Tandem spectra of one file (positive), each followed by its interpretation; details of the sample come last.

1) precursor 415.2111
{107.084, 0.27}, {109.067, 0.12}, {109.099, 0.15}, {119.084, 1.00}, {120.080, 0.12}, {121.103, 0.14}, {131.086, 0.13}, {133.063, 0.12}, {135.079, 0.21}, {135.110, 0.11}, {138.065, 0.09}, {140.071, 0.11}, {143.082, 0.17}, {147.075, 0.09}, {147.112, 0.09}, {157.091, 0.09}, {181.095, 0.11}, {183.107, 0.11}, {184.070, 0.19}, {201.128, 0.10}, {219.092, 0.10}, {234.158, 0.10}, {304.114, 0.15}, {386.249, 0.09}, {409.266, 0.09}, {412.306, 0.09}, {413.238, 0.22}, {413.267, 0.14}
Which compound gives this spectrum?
Fragments with one fitting formula: 147.075 C5H11N2O3+, 131.086 C10H11+. No confident formula. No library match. RT 325 s.

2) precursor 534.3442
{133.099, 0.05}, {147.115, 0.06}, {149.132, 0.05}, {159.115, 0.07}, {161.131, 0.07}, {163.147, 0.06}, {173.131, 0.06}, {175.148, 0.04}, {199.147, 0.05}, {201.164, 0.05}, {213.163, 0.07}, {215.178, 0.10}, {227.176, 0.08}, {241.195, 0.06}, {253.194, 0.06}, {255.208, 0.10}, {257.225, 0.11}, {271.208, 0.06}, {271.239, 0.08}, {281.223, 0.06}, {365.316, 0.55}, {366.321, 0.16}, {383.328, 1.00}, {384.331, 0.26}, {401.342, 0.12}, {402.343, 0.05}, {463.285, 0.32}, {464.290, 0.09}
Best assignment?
Best ion formula, uncertain: C27H52NO7S+. RT 325 s.

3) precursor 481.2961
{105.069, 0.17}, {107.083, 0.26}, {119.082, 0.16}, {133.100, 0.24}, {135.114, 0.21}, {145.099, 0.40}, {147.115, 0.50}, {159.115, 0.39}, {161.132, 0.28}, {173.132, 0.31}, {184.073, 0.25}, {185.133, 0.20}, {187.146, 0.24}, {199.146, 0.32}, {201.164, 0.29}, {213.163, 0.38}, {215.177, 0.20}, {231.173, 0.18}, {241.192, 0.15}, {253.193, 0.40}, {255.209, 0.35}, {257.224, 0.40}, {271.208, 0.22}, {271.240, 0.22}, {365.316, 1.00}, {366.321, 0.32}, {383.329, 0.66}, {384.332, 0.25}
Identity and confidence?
Likely formula C27H48O7S ([M+H-2H2O]+, ion C27H45O5S+). Likely class: Steroids and steroid derivatives. RT 325 s.

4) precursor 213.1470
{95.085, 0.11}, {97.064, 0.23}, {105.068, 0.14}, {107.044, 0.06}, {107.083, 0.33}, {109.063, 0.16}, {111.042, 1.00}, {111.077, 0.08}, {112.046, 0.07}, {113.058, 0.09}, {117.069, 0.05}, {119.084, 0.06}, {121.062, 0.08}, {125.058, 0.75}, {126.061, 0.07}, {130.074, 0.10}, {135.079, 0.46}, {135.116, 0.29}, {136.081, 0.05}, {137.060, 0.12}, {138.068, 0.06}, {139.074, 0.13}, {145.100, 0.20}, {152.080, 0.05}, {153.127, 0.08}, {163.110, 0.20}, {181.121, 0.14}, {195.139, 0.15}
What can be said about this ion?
Precursor loses CH4O to 181.121. Likely formula C12H20O3 ([M+H]+, ion C12H21O3+). RT 327 s.

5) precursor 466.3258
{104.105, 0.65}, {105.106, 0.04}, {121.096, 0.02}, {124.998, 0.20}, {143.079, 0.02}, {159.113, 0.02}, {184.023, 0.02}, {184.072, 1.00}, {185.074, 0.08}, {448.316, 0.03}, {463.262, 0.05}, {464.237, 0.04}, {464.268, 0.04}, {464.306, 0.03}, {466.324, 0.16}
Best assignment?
Likely formula C23H48NO6P ([M+H]+, ion C23H49NO6P+). A better scan would help confirm this. RT 330 s.

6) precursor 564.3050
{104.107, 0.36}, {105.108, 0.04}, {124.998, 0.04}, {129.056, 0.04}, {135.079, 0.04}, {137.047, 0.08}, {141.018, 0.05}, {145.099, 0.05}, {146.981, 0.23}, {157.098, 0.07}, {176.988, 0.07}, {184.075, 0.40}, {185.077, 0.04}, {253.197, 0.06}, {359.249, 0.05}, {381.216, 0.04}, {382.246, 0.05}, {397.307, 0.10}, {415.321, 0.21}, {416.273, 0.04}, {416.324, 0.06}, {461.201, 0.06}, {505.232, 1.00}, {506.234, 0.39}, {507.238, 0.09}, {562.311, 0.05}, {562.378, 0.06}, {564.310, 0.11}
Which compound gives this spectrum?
Precursor loses C3H9N to 505.232. Likely the lipid LPC 20:5 (C28H48NO7P, [M+Na]+). RT 332 s.

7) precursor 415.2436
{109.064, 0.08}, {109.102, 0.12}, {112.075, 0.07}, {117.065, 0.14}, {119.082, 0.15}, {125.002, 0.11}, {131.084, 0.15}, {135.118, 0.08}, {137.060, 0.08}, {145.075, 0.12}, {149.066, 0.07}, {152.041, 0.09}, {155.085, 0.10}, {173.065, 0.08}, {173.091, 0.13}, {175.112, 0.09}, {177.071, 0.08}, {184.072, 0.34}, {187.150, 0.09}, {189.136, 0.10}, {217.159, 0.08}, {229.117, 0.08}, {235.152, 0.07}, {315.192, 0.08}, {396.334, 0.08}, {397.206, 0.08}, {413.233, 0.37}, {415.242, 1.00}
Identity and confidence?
Fragments with one fitting formula: 135.118 C10H15+, 109.102 C8H13+. No confident formula. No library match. RT 335 s.

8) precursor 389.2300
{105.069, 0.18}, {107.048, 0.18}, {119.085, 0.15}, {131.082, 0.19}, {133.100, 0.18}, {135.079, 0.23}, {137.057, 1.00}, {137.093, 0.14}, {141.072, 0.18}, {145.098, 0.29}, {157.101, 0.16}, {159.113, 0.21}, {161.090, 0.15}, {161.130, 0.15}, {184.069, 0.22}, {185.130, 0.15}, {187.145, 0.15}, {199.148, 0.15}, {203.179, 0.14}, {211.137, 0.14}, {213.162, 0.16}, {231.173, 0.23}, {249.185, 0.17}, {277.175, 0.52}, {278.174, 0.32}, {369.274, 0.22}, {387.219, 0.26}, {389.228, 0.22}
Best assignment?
Best ion formula, uncertain: C21H34NaO5+. This ion alone may not settle the call. RT 338 s.

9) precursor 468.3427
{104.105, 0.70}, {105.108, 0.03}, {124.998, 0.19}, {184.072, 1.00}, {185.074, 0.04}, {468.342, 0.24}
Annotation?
Tentatively the lipid LPC O-15:0 (C23H50NO6P, [M+H]+). RT 345 s.

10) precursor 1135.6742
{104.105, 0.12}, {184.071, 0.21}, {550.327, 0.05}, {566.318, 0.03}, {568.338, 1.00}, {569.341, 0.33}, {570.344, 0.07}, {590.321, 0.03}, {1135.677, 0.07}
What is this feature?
The ion is C60H101N2O14P2+. Some main peaks are unassigned, so the spectrum may be mixed. RT 347 s.

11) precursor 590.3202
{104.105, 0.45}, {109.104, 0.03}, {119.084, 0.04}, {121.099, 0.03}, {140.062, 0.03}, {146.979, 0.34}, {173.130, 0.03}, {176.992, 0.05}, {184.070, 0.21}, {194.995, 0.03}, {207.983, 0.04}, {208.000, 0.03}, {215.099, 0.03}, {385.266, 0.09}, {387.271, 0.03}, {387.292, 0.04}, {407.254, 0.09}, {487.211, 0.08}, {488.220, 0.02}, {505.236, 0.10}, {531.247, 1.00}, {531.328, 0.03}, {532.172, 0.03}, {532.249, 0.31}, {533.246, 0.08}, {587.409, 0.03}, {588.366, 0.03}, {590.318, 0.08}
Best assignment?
Precursor loses C3H9N to 531.247. Tentatively the lipid LPC 22:6 (C30H50NO7P, [M+Na]+). RT 350 s.

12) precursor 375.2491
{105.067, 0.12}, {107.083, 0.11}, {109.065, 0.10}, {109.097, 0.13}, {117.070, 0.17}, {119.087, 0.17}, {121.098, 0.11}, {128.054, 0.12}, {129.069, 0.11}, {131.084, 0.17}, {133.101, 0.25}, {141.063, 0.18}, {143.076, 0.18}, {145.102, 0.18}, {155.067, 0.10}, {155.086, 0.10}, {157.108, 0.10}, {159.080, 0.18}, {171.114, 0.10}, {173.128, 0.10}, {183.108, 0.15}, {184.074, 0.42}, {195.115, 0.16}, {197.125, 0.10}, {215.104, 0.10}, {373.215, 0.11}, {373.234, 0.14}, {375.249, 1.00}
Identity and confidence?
Fragments with one fitting formula: 145.102 C11H13+, 133.101 C10H13+, 117.070 C9H9+. No confident formula. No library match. RT 364 s.

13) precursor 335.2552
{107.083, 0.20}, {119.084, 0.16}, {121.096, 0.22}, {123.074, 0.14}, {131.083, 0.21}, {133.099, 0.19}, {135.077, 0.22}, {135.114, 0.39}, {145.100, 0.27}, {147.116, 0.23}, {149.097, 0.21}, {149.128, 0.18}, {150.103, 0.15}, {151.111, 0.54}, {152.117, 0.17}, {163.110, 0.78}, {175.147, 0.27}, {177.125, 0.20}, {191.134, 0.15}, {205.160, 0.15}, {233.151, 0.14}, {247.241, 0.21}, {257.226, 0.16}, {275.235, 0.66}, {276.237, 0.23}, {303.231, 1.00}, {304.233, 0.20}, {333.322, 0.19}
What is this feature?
Precursor loses CH4O to 303.231, C2H4O2 to 275.235. Best ion formula, uncertain: C21H35O3+. RT 367 s.

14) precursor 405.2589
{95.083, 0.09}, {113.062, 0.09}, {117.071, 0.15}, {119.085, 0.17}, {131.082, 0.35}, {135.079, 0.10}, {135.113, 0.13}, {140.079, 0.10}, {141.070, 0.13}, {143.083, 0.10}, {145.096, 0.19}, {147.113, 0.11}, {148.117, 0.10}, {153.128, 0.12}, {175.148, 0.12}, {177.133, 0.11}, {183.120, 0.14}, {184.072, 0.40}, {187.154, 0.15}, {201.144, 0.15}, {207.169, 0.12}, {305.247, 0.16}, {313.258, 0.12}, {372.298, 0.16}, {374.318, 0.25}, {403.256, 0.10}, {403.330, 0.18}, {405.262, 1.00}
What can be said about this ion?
Fragments with one fitting formula: 145.096 C6H13N2O2+, 141.070 C11H9+. No confident formula. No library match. RT 370 s.

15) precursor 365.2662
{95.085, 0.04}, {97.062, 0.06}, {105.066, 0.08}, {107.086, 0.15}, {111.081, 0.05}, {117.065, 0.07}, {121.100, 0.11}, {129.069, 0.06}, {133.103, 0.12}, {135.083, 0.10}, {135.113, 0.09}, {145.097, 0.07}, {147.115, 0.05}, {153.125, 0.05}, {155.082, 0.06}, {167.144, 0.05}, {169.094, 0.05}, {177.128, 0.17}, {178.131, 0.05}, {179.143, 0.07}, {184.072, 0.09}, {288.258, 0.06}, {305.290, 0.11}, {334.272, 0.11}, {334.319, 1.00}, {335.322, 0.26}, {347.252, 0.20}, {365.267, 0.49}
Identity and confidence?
Fragments with one fitting formula: 117.065 C4H9N2O2+, 107.086 C8H11+. No confident formula. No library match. RT 371 s.

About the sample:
Source given for the study: animalia
Acquired on: maXis
Preparation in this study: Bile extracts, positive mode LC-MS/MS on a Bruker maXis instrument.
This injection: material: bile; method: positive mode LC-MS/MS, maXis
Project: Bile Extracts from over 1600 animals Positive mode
